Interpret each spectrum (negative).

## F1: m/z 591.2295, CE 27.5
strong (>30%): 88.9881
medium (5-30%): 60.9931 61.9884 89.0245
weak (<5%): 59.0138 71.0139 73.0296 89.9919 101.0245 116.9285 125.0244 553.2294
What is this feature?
Formula candidates: C39H31N2O4- (89% of fragment height). The first would be C39H32N2O4 as [M-H]-. If C39H31N2O4-: fragment formulas: 89.0245 C3H5O3-, 88.9881 C2HO4-, 60.9931 CHO3-, 59.0138 C2H3O2-.

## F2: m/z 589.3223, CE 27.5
strong (>30%): 75.0087 [C2H3O3-]
medium (5-30%): 61.9883 88.9881 [C2HO4-]
weak (<5%): 59.0137 60.9931 72.9931
What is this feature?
Best ion formula, uncertain: C29H49O12-. Estimated probability 0.65.

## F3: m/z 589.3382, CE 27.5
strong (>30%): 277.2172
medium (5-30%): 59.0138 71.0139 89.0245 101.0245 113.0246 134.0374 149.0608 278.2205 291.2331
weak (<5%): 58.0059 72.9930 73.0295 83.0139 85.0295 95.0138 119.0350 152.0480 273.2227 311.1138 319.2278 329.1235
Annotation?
Low-mass fragments fit 113.0246 C5H5O3-, 101.0245 C4H5O3-, 89.0245 C3H5O3-, 71.0139 C3H3O2-, 59.0138 C2H3O2-.

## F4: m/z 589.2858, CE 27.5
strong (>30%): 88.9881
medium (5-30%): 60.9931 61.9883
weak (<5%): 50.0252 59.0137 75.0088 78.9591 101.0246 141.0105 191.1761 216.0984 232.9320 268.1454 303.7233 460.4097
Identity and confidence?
Formula candidates: C33H41N4O4S- (83% of fragment height).

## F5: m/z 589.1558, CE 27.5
strong (>30%): 59.0138 [C2H3O2-] 137.0245 [C7H5O3-] 215.0710 [C13H11O3-] 243.0661 [C14H11O4-] 589.1560 [C28H29O14- (precursor)]
medium (5-30%): 71.0138 [C3H3O2-] 83.0139 [C4H3O2-] 89.0244 [C3H5O3-] 101.0244 [C4H5O3-] 125.0246 [C6H5O3-] 165.0194 [C8H5O4-] 167.0351 [C8H7O4-] 185.0606 [C12H9O2-] 213.0551 241.0507 [C14H9O4-] 271.0609 347.0928 [C21H15O5-] 391.0818 409.0918 423.1308 [C20H23O10-] 451.1255 [C21H23O11-] 571.1458 [C28H27O13-]
Which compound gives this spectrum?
Likely formula C28H30O14 ([M-H]-, ion C28H29O14-). Estimated probability 0.89.

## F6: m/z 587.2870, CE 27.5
strong (>30%): 59.0138 [C2H3O2-] 61.9883
weak (<5%): 57.0345 60.0171 70.0759 71.0139 72.9933 73.0294 75.0088 85.0294 89.0245 93.0348 101.0246 113.0247 125.0973 146.0245 163.0612 183.1199 187.0971 263.1290 325.2024 527.2676
What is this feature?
Best ion formula, uncertain: C32H43O10-. Estimated probability 0.51.

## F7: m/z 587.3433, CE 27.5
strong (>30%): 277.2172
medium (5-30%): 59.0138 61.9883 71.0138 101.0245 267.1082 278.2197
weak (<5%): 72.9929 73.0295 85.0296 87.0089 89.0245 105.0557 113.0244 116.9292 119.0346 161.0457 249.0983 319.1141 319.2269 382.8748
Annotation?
Low-mass fragments fit 101.0245 C4H5O3-, 71.0138 C3H3O2-, 59.0138 C2H3O2-.

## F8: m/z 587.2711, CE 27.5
strong (>30%): 425.2180 [C22H33O8-] 587.2712 [C28H43O13- (precursor)]
medium (5-30%): 59.0138 [C2H3O2-] 61.9884 71.0139 [C3H3O2-] 73.0295 [C3H5O2-] 85.0296 [C4H5O2-] 89.0245 [C3H5O3-] 101.0245 [C4H5O3-] 113.0245 [C5H5O3-] 125.0246 [C6H5O3-] 137.0245 [C7H5O3-] 195.0668 [C10H11O4-] 395.1718 [C20H27O8-] 410.1946 [C21H30O8-•] 426.2235
weak (<5%): 83.0140 [C4H3O2-] 95.0140 [C5H3O2-] 109.0297 [C6H5O2-] 180.0428 365.1606 [C19H25O7-] 377.1613 [C20H25O7-]
Which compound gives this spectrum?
Best ion formula, uncertain: C28H43O13-. Estimated probability 0.87.

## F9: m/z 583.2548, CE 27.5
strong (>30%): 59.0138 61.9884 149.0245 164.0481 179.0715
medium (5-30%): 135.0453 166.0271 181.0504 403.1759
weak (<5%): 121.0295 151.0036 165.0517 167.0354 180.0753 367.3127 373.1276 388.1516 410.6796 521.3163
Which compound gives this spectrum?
Low-mass fragments fit 149.0245 C8H5O3-, 59.0138 C2H3O2-.

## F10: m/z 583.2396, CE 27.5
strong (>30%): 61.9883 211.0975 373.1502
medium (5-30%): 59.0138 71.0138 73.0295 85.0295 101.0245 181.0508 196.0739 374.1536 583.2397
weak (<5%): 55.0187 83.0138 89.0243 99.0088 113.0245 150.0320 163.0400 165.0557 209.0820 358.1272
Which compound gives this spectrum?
Composition C28H39O13-; not identified further.

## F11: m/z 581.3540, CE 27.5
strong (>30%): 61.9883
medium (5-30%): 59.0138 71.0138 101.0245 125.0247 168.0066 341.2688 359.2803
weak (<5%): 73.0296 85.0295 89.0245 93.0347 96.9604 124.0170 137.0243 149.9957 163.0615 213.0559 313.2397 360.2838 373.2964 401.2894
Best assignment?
Low-mass fragments fit 125.0247 C6H5O3-, 101.0245 C4H5O3-, 71.0138 C3H3O2-, 59.0138 C2H3O2-.

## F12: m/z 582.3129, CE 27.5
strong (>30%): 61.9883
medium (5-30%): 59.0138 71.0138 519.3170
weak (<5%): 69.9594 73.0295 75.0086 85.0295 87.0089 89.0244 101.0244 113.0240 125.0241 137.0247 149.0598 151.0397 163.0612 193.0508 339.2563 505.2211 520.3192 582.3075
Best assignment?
Low-mass fragments fit 71.0138 C3H3O2-, 59.0138 C2H3O2-.

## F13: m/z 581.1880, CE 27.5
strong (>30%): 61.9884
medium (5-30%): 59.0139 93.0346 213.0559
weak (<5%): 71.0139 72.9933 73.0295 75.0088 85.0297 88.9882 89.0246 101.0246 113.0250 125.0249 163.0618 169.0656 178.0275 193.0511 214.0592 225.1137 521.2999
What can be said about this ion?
Low-mass fragments fit 93.0346 C6H5O-, 59.0139 C2H3O2-. Possible markers: 93.0346 (phenolate).

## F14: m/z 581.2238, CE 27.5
strong (>30%): 61.9883 419.1722 [C22H27O8-] 581.2242 [C28H37O13- (precursor)]
medium (5-30%): 59.0138 [C2H3O2-] 71.0138 [C3H3O2-] 85.0295 [C4H5O2-] 89.0246 [C3H5O3-] 101.0244 [C4H5O3-] 113.0244 [C5H5O3-] 189.0550 341.1038 [C19H17O6-] 355.1190 [C20H19O6-] 359.1129 373.1297 [C20H21O7-] 389.1264 404.1473
weak (<5%): 73.0296 [C3H5O2-] 83.0139 [C4H3O2-] 125.0246 [C6H5O3-] 358.1059 521.2499 566.2006
Best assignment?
Composition C28H37O13-; not identified further. Estimated probability 1.00.

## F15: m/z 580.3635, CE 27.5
strong (>30%): 281.2485 [C18H33O2-] 506.3250 [C25H49NO7P-]
medium (5-30%): 59.0138 [C2H3O2-] 61.9883 78.9591 [O3P-] 224.0692 [C7H15NO5P-] 282.2518 507.3282
weak (<5%): 80.9652 152.9963 168.0437 242.0800
Identity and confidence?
Tentatively the lipid LPC 18:1 (C26H52NO7P, [M+CH3COO]-). Estimated probability 0.58.

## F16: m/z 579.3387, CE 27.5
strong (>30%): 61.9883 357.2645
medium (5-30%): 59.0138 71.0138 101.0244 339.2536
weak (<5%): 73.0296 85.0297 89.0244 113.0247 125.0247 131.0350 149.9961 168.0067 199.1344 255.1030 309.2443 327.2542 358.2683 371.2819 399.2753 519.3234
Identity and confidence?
Best ion formula, uncertain: C28H51O12-. Much of the strong signal is not assigned to this ion.

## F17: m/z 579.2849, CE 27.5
strong (>30%): 80.9652 [HO3S-] 579.2844 [C27H47O11S- (precursor)]
medium (5-30%): 71.0139 [C3H3O2-] 78.9860 [CH3O2S-] 79.9574 94.9809 [CH3O3S-] 152.9865 [C3H5O5S-] 164.9864 [C4H5O5S-] 225.0074 [C6H9O7S-]
weak (<5%): 59.0137 61.9884 73.0294 87.0087 [C3H3O3-] 106.9810 122.9759 [C2H3O4S-] 125.0243 134.9759 [C3H3O4S-] 148.9916 [C4H5O4S-] 206.9969 [C6H7O6S-] 279.2332 [C18H31O2-] 281.2485 [C18H33O2-] 299.0437
Annotation?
Likely the lipid SQMG 18:2 (C27H48O11S, [M-H]-). Estimated probability 0.85.

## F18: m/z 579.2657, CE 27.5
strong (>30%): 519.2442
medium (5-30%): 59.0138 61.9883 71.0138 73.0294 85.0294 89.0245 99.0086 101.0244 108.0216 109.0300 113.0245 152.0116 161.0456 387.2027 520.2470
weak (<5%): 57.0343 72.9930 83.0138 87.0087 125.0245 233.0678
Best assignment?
Composition C26H43O14-; not identified further.

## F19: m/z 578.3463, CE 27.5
strong (>30%): 279.2328 [C18H31O2-] 504.3096 [C25H47NO7P-]
medium (5-30%): 59.0138 [C2H3O2-] 78.9591 [O3P-] 80.9652 224.0692 [C7H15NO5P-] 280.2366 505.3131
weak (<5%): 61.9882 71.0139 79.9573 94.9808 152.9964 168.0428 [C4H11NO4P-] 225.0075 242.0798
Annotation?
Tentatively the lipid LPC 18:2 (C26H50NO7P, [M+CH3COO]-). Estimated probability 0.50.

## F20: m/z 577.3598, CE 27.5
strong (>30%): 135.0453 [C8H7O2-] 281.2487 [C18H33O2-] 315.1087 [C14H19O8-]
medium (5-30%): 59.0138 [C2H3O2-] 61.9883 71.0138 [C3H3O2-] 89.0245 [C3H5O3-] 101.0244 [C4H5O3-] 113.0245 [C5H5O3-] 253.0930 [C9H17O8-] 279.2330 [C18H31O2-] 282.2526 293.2488 [C19H33O2-] 297.0980 [C14H17O7-]
weak (<5%): 72.9931 73.0295 85.0296 95.0137 108.0218 119.0352 123.0453 316.1122
Annotation?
Best ion formula, uncertain: C29H53O11-. Estimated probability 0.80.

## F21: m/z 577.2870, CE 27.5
strong (>30%): 59.0138 [C2H3O2-] 61.9883 71.0139 [C3H3O2-] 101.0245 [C4H5O3-] 163.0613 [C6H11O5-]
medium (5-30%): 73.0296 [C3H5O2-] 85.0296 [C4H5O2-] 87.0090 [C3H3O3-] 89.0245 [C3H5O3-] 103.0401 [C4H7O3-] 119.0351 [C4H7O4-] 124.0165 125.0247 [C6H5O3-] 131.0351 [C5H7O4-] 143.0349 [C6H7O4-] 145.0507 [C6H9O4-] 149.9959 168.0065 [C7H4O5-•] 205.0718 [C8H13O6-] 265.0930 [C10H17O8-] 371.2091 [C19H31O7-] 517.2628
What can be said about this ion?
Best ion formula, uncertain: C27H45O13-. Estimated probability 0.81.

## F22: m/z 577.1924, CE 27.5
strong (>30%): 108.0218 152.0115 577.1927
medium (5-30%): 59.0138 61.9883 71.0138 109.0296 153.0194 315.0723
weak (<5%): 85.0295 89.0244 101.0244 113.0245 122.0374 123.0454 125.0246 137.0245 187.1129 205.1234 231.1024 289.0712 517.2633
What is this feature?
Low-mass fragments fit 153.0194 C7H5O4-, 125.0246 C6H5O3-, 113.0245 C5H5O3-, 109.0296 C6H5O2-, 101.0244 C4H5O3-, 89.0244 C3H5O3-, 85.0295 C4H5O2-, 71.0138 C3H3O2-, 59.0138 C2H3O2-.

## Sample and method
Species named by the depositors: Laurus nobilis
Acquired on: Q Exactive
Dataset: Reference metabolome of Laurus nobilis, several tissues, redundant spectra removed
